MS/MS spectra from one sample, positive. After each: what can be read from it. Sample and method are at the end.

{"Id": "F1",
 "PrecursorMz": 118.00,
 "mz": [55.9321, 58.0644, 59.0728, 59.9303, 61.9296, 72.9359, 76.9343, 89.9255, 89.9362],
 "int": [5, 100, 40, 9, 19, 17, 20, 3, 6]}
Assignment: Reads as inorganic or metal-containing ion. A better scan would help confirm this. (p = 0.78). Eluted at 18.9 min.

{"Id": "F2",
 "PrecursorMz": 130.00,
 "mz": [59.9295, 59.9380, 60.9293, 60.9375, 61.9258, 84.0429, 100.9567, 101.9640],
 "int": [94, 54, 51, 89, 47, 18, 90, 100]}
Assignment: Reads as inorganic or metal-containing ion. (p = 0.80). Eluted at 18.9 min.

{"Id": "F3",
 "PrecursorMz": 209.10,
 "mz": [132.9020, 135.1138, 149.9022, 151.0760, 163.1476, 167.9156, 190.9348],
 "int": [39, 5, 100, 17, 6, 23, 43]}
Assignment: Reads as inorganic or metal-containing ion. A better scan would help confirm this. (p = 0.78). Eluted at 18.9 min.

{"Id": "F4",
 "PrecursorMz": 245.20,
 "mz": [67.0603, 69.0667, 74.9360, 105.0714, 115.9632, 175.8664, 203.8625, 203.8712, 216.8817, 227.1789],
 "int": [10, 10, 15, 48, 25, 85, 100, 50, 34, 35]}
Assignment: Reads as inorganic or metal-containing ion. A better scan would help confirm this. (p = 0.78). Eluted at 18.9 min.

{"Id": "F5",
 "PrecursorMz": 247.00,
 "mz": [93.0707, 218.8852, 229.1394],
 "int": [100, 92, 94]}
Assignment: Reads as inorganic or metal-containing ion. A better scan would help confirm this. (p = 0.78). Eluted at 18.9 min.

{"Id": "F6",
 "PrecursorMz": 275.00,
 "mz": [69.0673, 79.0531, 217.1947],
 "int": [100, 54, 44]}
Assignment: Reads as inorganic or metal-containing ion. A better scan would help confirm this. (p = 0.78). Eluted at 18.9 min.

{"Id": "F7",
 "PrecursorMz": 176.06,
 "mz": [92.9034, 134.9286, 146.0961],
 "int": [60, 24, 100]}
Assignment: Reads as inorganic or metal-containing ion. A better scan would help confirm this. (p = 0.78). Eluted at 19.0 min.

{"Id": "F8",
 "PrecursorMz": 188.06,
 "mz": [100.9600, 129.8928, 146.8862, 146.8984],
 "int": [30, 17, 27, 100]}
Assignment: Reads as inorganic or metal-containing ion. A better scan would help confirm this. (p = 0.78). Eluted at 19.0 min.

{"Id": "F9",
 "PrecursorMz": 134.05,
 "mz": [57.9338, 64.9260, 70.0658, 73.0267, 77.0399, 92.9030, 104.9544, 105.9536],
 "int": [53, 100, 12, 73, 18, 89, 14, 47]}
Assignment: Reads as inorganic or metal-containing ion. (p = 0.80). Eluted at 19.0 min.

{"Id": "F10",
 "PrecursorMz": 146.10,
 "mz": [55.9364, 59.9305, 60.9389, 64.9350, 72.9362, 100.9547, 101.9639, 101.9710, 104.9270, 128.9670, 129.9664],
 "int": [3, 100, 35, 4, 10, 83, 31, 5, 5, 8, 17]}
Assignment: Reads as inorganic or metal-containing ion. (p = 0.80). Eluted at 19.0 min.

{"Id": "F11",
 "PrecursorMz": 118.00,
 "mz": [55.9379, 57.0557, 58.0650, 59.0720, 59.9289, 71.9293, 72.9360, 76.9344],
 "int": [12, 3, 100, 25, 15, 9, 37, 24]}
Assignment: Reads as inorganic or metal-containing ion. A better scan would help confirm this. (p = 0.78). Eluted at 19.0 min.

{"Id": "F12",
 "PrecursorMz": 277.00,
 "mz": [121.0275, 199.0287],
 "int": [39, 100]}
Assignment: Reads as inorganic or metal-containing ion. A better scan would help confirm this. (p = 0.78). Eluted at 19.0 min.

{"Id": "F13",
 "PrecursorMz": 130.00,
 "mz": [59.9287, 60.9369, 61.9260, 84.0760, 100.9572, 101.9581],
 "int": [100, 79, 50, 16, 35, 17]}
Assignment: Reads as inorganic or metal-containing ion. (p = 0.80). Eluted at 19.0 min.

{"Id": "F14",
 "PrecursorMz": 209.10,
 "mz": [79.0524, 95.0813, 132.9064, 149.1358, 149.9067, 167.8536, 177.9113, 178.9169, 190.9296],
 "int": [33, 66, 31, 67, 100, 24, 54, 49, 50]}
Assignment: Reads as inorganic or metal-containing ion. A better scan would help confirm this. (p = 0.78). Eluted at 19.0 min.

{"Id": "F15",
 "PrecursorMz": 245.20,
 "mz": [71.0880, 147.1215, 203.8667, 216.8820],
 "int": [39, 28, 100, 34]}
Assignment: Reads as inorganic or metal-containing ion. A better scan would help confirm this. (p = 0.78). Eluted at 19.0 min.

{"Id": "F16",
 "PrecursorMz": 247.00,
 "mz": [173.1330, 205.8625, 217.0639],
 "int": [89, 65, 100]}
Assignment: Reads as inorganic or metal-containing ion. A better scan would help confirm this. (p = 0.78). Eluted at 19.0 min.

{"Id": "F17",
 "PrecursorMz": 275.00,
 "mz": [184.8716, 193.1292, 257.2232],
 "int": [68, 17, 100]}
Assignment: Reads as inorganic or metal-containing ion. A better scan would help confirm this. (p = 0.78). Eluted at 19.0 min.

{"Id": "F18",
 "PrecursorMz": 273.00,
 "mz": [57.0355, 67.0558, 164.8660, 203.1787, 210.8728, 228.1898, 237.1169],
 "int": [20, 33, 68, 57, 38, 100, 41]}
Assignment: Reads as inorganic or metal-containing ion. A better scan would help confirm this. (p = 0.78). Eluted at 19.0 min.

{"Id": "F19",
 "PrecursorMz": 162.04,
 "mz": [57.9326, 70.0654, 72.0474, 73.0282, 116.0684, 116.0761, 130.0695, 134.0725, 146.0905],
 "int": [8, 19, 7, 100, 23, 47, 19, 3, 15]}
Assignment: By mass alone: 73.0282 C3H5O2+. No formula scored well. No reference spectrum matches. Eluted at 19.0 min.

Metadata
Species: Mus musculus
Instrument: ABI Sciex 5600 TripleTOF
Treatment: none (chow diet)
Genotype: Ahr knockout (Ahr-/-)
Material: serum
Sample: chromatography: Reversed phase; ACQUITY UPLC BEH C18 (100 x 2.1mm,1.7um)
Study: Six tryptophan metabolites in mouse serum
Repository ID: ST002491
